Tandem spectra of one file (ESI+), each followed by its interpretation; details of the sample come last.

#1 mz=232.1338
- ABUNDANT (above 33% of base peak): 204.1021 [C12H14NO2+]; 189.0787 [C11H11NO2+•]
- LESS ABUNDANT (8-33%): 232.1334 [C14H18NO2+ precursor]; 175.0988 [C11H13NO+•]; 176.1060; 205.1042; 161.0844; 162.0912 [C10H12NO+]
- LOW ABUNDANCE (below 8%): 135.1042; 146.0963 [C10H12N+]; 158.0967 [C11H12N+]; 134.0975 [C9H12N+]; 160.0762 [C10H10NO+]; 190.0841; 203.0943; 174.0919; 132.0807; 202.0869
Annotation: Ion C14H18NO2+, likely [M+H]+ of C14H17NO2; structure open. Elutes at 314 s.
Ranked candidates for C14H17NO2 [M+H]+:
- 6-ethoxy-2,2,4-trimethylquinolin-8-one, CCOC1=CC(=O)C2=NC(C)(C)C=C(C)C2=C1, p=0.17
- none of these, p=0.83

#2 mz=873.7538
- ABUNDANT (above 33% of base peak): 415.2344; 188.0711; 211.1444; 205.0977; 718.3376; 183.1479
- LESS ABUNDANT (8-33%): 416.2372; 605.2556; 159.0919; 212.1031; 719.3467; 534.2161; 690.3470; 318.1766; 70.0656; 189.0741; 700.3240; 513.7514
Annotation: Small ions: 159.0919 C10H11N2+, 70.0656 C4H8N+. Possible markers: 159.0919 (tryptophan immonium). Elutes at 280 s.

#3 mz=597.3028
- ABUNDANT (above 33% of base peak): 337.2745 [C21H37O3+]
- LESS ABUNDANT (8-33%): 338.2776; 155.0091
- LOW ABUNDANCE (below 8%): 263.2360 [C18H31O+]; 98.9845 [H4O4P+]; 261.0362 [C6H14O9P+]; 173.0220; 339.2763; 335.0732; 95.0853; 109.1009; 135.1185; 245.2293; 123.1174; 317.0632; 107.0856; 133.0997; 161.1363
Annotation: Tentatively the lipid LPI 18:2 (C27H49O12P, [M+H]+). Elutes at 394 s.

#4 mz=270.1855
- ABUNDANT (above 33% of base peak): 214.1600 [C15H20N+]; 172.1120 [C12H14N+]
- LESS ABUNDANT (8-33%): 212.1414; 144.0802 [C10H10N+]; 215.1626; 186.1276 [C13H16N+]
- LOW ABUNDANCE (below 8%): 184.1140; 173.1177; 156.0776; 182.0993; 270.1887 [C18H24NO+ precursor]; 145.0815; 183.1025; 213.1481
Annotation: Ion C18H24NO+, likely [M+H]+ of C18H23NO; structure open. Elutes at 455 s.

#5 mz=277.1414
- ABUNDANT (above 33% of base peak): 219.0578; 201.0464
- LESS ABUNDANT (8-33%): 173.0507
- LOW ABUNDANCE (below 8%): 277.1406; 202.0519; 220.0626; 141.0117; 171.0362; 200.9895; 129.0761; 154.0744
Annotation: Composition C14H22NaO4+; not identified further. This ion alone may not settle the call. Some main peaks are unassigned, so the spectrum may be mixed. Elutes at 333 s.

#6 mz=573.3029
- ABUNDANT (above 33% of base peak): 313.2743 [C19H37O3+]
- LESS ABUNDANT (8-33%): 314.2776; 155.0102 [C3H8O5P+]; 184.0730 [C9H12O4+•]
- LOW ABUNDANCE (below 8%): 98.9832; 335.0707; 85.1020; 315.2825; 261.0365; 239.2406; 173.0214; 570.2650; 140.0679; 483.2386; 312.1176; 156.0133; 387.2867; 393.2415
Annotation: Likely the lipid LPI 16:0 (C25H49O12P, [M+H]+). Elutes at 408 s.

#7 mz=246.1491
- ABUNDANT (above 33% of base peak): 202.1234 [C13H16NO+]; 174.0912 [C11H12NO+]
- LESS ABUNDANT (8-33%): 203.1263; 162.0564; 160.0777; 218.1553; 200.1087; 175.0969; 144.0491; 188.1066 [C12H14NO+]; 158.1019; 148.0760 [C9H10NO+]; 134.0591
- LOW ABUNDANCE (below 8%): 173.0982; 201.1250; 162.0340; 145.0867; 190.1207
Annotation: Tentative composition C15H20NO2+. This ion alone may not settle the call. Elutes at 365 s.

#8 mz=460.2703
- ABUNDANT (above 33% of base peak): 119.0857; 135.0807
- LESS ABUNDANT (8-33%): 107.0859; 120.0898
- LOW ABUNDANCE (below 8%): 129.0544; 136.0839; 281.1376; 133.0634; 415.2097; 147.0648; 91.0541; 111.0436; 85.0293; 121.0937; 282.1361; 108.0886; 130.0609; 99.0431
Annotation: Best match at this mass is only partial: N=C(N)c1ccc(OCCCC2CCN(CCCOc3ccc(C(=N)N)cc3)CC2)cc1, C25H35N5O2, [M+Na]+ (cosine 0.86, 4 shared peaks). Small ions: 135.0807 C9H11O+, 119.0857 C9H11+, 107.0859 C8H11+. Elutes at 378 s.

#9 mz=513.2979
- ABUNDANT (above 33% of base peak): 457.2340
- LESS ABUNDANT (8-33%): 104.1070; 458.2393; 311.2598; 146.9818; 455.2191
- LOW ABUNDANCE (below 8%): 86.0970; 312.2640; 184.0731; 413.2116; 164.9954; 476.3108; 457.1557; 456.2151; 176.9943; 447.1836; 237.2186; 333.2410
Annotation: Losses from the precursor: C4H8 to 457.2340. Small ions: 104.1070 C5H14NO+, 86.0970 C5H12N+. Possible markers: 104.1070 (choline). Elutes at 399 s.

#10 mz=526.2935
- ABUNDANT (above 33% of base peak): 385.2739 [C25H37O3+]; 481.2339 [C25H38O7P+]; 386.2782
- LESS ABUNDANT (8-33%): 354.2788 [C24H36NO+]; 355.2842 [C21H39O4+]; 482.2389; 131.0868; 145.0996; 105.0703 [C8H9+]; 524.2769; 91.0522; 142.0300; 143.0853 [C11H11+]
- LOW ABUNDANCE (below 8%): 133.0998; 119.0856 [C9H11+]; 184.0760 [C12H10NO+]; 107.0860 [C8H11+]; 159.1182
Annotation: Tentative composition C27H45NO7P+. Elutes at 407 s.

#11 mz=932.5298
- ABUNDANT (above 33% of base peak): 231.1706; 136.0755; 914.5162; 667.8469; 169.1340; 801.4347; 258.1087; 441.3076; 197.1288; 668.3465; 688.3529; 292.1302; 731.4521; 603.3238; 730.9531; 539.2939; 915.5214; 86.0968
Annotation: Losses from the precursor: H2O to 914.5162. Small ions: 169.1340 C9H17N2O+, 86.0968 C5H12N+. Possible markers: 86.0968 (leucine or isoleucine immonium). Elutes at 331 s.

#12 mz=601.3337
- ABUNDANT (above 33% of base peak): 341.3059 [C21H41O3+]
- LESS ABUNDANT (8-33%): 342.3105; 155.0103 [C3H8O5P+]
- LOW ABUNDANCE (below 8%): 335.0705; 184.0745; 267.2652; 343.3128; 317.2068; 137.1348; 173.0209
Annotation: Likely the lipid LPI 18:0 (C27H53O12P, [M+H]+). Elutes at 444 s.

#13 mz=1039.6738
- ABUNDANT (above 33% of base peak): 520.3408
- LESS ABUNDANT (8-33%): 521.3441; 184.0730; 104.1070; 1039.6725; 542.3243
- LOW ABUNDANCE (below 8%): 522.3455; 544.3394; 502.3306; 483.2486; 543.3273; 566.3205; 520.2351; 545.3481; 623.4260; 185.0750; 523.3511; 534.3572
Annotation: Tentative composition C52H101N2O14P2+. Some main peaks are unassigned, so the spectrum may be mixed. Elutes at 411 s.

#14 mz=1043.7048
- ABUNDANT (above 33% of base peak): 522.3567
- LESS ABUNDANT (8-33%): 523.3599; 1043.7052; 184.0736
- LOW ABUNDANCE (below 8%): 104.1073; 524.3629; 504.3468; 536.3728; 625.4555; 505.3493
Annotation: Composition C52H105N2O14P2+; not identified further. Some main peaks are unassigned, so the spectrum may be mixed. Elutes at 433 s.

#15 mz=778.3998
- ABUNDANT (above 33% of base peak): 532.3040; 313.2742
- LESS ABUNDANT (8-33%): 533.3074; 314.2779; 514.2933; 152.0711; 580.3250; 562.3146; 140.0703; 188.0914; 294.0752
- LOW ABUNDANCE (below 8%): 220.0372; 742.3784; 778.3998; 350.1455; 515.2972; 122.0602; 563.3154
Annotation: Small ions: 152.0711 C8H10NO2+, 122.0602 C7H8NO+. Elutes at 399 s.

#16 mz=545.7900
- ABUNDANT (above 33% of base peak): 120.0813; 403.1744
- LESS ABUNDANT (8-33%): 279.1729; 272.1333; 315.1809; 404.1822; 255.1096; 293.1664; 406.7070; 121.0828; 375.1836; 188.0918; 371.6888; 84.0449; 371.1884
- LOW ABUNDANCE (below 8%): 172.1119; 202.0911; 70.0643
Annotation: Small ions: 172.1119 C12H14N+, 120.0813 C8H10N+, 84.0449 C4H6NO+. Possible markers: 120.0813 (phenylalanine immonium). Elutes at 266 s.

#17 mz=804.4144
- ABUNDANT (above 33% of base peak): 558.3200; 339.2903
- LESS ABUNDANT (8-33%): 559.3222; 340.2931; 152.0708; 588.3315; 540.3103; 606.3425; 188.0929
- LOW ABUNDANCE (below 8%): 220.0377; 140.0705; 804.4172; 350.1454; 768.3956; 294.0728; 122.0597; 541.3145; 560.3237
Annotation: Small ions: 152.0708 C8H10NO2+, 140.0705 C7H10NO2+. Elutes at 407 s.

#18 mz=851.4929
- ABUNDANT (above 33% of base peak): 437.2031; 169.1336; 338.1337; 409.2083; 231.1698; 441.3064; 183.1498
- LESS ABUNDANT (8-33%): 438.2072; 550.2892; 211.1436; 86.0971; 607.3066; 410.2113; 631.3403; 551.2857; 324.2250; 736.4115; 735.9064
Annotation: Small ions: 169.1336 C9H17N2O+, 86.0971 C5H12N+. Possible markers: 86.0971 (leucine or isoleucine immonium). Elutes at 308 s.

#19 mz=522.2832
- ABUNDANT (above 33% of base peak): 184.0737 [C5H15NO4P+]; 337.2735 [C21H37O3+]
- LESS ABUNDANT (8-33%): 338.2798; 155.0123; 173.0234; 185.0771; 263.2329
- LOW ABUNDANCE (below 8%): 167.9820; 88.0399 [C3H6NO2+]; 98.9835 [H4O4P+]; 109.1006 [C8H13+]; 124.9991 [C2H6O4P+]; 350.2652; 95.0875; 245.2260; 520.3392; 351.2786; 135.1113
Annotation: Tentatively the lipid LPS 18:2 (C24H44NO9P, [M+H]+). Elutes at 401 s.

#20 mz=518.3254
- ABUNDANT (above 33% of base peak): 184.0735 [C5H15NO4P+]
- LESS ABUNDANT (8-33%): 518.3246 [C26H49NO7P+ precursor]; 104.1069 [C5H14NO+]
- LOW ABUNDANCE (below 8%): 146.9814; 185.0757; 125.0002 [C2H6O4P+]; 311.2586 [C19H35O3+]; 457.2320; 500.3133; 86.0967; 258.1100; 335.2574; 516.3063; 105.1105; 501.3200; 312.2601
Annotation: Ion C26H49NO7P+, likely [M+H]+ of C26H48NO7P; structure open. Likely class: Glycerophospholipids. Elutes at 391 s.

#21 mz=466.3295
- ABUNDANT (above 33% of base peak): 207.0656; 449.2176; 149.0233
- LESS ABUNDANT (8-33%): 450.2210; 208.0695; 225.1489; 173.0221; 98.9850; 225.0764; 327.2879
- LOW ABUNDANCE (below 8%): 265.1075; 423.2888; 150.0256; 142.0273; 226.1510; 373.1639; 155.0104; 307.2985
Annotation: Composition C23H49NO6P+; not identified further. Elutes at 436 s.

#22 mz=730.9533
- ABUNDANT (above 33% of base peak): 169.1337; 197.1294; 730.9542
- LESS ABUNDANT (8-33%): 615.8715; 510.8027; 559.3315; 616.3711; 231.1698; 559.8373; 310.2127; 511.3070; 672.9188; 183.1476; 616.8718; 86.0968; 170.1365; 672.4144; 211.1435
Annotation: Small ions: 169.1337 C9H17N2O+, 86.0968 C5H12N+. Elutes at 294 s.

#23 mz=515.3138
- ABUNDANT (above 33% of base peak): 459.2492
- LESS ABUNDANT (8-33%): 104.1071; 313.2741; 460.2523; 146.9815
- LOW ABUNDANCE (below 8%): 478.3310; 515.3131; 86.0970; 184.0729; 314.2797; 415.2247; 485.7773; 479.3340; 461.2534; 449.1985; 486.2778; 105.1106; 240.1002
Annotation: Losses from the precursor: C4H8 to 459.2492. Small ions: 104.1071 C5H14NO+. Possible markers: 104.1071 (choline). Elutes at 420 s.

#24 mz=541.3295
- ABUNDANT (above 33% of base peak): 485.2650 [C25H42O7P+]
- LESS ABUNDANT (8-33%): 104.1070; 486.2672; 339.2908 [C21H39O3+]; 146.9819
- LOW ABUNDANCE (below 8%): 504.3448; 86.0965; 541.3287 [C29H50O7P+ precursor]; 184.0744; 475.2166; 340.2930; 511.7953; 441.2410; 504.2763; 240.0995; 487.2719; 505.3529; 339.2195
Annotation: Tentative composition C29H50O7P+. This ion alone may not settle the call. Elutes at 432 s.

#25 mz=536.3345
- ABUNDANT (above 33% of base peak): 184.0737 [C5H15NO4P+]
- LESS ABUNDANT (8-33%): 518.3239 [C26H49NO7P+]; 104.1066 [C5H14NO+]
- LOW ABUNDANCE (below 8%): 124.9996 [C2H6O4P+]; 520.3442; 519.3224; 86.0970 [C5H12N+]; 185.0751; 385.1638; 534.3219; 383.3242; 536.3331 [C26H51NO8P+ precursor]
Annotation: Ion C26H51NO8P+, likely [M+H]+ of C26H50NO8P; structure open. Elutes at 357 s.

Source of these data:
Source given for the study: food metagenome
Mass spectrometer: maXis
Material: food and beverage
Extract: ethanol
Method: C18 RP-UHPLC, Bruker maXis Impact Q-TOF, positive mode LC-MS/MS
Title: Global Foodomics dataset 3500
